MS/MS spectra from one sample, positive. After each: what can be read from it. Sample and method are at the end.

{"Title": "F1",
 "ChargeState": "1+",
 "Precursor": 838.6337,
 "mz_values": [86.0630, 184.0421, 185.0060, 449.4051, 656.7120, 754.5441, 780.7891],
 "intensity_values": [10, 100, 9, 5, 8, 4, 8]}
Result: Tentative composition C48H89NO8P+. This scan alone may not settle the call. tR 36.8 min.

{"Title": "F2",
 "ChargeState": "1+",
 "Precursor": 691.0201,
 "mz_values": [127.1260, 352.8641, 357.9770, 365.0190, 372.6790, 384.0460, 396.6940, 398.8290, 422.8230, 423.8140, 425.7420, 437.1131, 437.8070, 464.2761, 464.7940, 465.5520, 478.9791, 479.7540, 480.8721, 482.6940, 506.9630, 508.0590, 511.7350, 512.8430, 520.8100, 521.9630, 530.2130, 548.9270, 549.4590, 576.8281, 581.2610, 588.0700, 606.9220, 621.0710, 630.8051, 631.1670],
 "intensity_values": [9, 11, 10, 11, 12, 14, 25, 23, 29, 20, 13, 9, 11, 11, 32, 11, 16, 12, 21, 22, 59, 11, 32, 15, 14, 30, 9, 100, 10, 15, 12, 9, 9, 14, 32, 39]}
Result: Likely inorganic or metal-containing ion. tR 36.8 min.

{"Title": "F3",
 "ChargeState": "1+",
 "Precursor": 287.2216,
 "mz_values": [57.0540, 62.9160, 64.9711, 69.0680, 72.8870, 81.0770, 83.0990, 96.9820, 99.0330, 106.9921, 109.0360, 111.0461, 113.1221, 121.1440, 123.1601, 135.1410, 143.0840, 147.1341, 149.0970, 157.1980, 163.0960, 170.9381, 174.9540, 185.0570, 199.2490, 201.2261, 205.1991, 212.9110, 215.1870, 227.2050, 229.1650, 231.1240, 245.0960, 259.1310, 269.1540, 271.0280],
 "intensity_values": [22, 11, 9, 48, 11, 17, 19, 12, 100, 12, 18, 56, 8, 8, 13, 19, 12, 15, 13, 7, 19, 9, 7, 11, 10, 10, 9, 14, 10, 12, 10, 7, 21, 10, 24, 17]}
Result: Tentative composition C16H31O4+. This scan alone may not settle the call. Some main peaks are unassigned, so the spectrum may be mixed. tR 36.8 min.

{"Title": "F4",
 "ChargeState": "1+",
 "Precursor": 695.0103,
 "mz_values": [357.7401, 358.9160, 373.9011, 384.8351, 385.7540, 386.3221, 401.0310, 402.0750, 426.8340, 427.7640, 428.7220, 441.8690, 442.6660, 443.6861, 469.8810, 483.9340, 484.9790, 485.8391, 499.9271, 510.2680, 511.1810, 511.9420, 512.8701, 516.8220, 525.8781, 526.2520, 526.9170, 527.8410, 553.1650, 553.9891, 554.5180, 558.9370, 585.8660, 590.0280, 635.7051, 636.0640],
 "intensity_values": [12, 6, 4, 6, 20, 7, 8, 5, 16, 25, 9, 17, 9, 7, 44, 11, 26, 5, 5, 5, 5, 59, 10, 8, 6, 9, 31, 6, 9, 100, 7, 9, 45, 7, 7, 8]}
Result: Likely inorganic or metal-containing ion. tR 36.8 min.

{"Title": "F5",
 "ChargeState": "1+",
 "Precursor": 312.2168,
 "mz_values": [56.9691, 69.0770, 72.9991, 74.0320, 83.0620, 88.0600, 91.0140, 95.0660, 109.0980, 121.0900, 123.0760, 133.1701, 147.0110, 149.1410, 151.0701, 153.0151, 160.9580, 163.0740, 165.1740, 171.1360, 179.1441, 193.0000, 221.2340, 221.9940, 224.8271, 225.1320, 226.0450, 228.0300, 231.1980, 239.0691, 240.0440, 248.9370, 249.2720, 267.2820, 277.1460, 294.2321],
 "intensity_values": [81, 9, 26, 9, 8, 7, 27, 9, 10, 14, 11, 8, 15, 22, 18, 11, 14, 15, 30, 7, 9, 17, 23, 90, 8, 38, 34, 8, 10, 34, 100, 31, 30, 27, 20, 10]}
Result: Tentative composition C17H30NO4+. Some main peaks are unassigned, so the spectrum may be mixed. tR 36.8 min.

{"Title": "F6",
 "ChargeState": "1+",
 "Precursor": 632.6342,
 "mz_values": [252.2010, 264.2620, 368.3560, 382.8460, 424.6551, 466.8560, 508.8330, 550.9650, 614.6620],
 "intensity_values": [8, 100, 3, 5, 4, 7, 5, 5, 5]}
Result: Tentative composition C42H82NO2+. Some main peaks are unassigned, so the spectrum may be mixed. tR 36.8 min.

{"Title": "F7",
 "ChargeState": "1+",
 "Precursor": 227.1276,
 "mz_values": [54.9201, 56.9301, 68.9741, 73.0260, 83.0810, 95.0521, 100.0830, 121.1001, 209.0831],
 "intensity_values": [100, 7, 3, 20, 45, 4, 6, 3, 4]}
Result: Composition C12H19O4+; not identified further. This scan alone may not settle the call. Some main peaks are unassigned, so the spectrum may be mixed. tR 36.8 min.

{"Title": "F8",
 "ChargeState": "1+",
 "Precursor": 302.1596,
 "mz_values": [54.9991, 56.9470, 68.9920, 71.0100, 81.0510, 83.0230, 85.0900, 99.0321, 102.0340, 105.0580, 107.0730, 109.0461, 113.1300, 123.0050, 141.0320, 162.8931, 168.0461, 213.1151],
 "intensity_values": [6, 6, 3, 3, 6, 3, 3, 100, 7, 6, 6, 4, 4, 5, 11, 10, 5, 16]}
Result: Composition C14H24NO6+; not identified further. This scan alone may not settle the call. tR 36.8 min.
Annotated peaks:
  m/z 213.1151 C14H15NO+•

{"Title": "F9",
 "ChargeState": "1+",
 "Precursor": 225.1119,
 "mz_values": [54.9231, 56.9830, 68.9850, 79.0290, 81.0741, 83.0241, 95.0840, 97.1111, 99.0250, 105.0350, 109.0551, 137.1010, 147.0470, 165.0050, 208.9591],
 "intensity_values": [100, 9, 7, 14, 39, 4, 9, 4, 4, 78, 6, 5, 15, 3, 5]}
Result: Composition C12H17O4+; not identified further. This scan alone may not settle the call. tR 36.8 min.

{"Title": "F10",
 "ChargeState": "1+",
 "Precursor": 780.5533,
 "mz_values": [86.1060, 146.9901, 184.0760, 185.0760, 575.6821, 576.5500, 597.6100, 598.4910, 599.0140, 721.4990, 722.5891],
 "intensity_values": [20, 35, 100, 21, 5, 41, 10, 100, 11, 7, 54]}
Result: Composition C44H79NO8P+; not identified further. tR 36.8 min.

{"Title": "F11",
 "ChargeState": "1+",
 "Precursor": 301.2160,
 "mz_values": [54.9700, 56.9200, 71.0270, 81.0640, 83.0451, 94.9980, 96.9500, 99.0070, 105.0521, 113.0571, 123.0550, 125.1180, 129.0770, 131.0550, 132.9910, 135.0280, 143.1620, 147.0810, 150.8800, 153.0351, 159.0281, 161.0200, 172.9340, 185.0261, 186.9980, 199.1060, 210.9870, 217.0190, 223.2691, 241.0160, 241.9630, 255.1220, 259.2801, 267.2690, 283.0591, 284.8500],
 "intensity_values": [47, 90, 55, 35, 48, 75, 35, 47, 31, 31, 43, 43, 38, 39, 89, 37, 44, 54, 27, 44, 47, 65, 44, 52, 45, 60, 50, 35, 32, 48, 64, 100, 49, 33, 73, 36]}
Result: No formula scored well. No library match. tR 36.8 min.

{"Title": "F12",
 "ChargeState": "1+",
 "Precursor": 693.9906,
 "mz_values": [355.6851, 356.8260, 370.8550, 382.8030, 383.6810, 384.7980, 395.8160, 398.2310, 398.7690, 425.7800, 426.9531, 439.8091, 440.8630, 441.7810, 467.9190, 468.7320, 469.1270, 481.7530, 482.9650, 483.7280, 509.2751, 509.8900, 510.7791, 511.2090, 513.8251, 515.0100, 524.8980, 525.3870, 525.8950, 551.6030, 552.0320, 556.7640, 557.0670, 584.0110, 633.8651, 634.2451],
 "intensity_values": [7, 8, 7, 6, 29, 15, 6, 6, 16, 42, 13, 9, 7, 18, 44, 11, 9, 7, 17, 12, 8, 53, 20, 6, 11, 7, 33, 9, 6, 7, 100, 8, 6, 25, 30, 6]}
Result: Likely inorganic or metal-containing ion. tR 36.8 min.

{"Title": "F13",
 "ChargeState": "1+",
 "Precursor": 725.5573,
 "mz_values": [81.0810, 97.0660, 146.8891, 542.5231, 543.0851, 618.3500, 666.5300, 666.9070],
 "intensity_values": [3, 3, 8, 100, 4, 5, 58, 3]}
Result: Tentative composition C39H79N2NaO6P+. This ion alone may not settle the call. tR 36.8 min.

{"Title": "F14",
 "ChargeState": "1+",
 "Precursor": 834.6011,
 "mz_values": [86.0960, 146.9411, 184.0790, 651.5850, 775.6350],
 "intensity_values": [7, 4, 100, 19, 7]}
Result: Tentative composition C48H85NO8P+. This scan alone may not settle the call. Some main peaks are unassigned, so the spectrum may be mixed. tR 36.8 min.

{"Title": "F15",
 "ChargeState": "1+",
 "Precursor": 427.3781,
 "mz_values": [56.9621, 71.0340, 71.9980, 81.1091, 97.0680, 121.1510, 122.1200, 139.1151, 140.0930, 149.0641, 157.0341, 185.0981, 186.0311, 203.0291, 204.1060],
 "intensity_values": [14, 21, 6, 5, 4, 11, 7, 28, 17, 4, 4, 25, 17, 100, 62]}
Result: Composition C26H51O4+; not identified further. This scan alone may not settle the call. Some main peaks are unassigned, so the spectrum may be mixed. tR 36.8 min.

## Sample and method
Organism: Homo sapiens
Mass spectrometer: Orbitrap Eclipse
Study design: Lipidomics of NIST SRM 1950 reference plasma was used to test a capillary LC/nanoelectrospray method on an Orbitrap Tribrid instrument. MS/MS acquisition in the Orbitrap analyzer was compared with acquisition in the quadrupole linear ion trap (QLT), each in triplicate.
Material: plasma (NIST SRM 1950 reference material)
Method: MS/MS in quadrupole linear ion trap
Study: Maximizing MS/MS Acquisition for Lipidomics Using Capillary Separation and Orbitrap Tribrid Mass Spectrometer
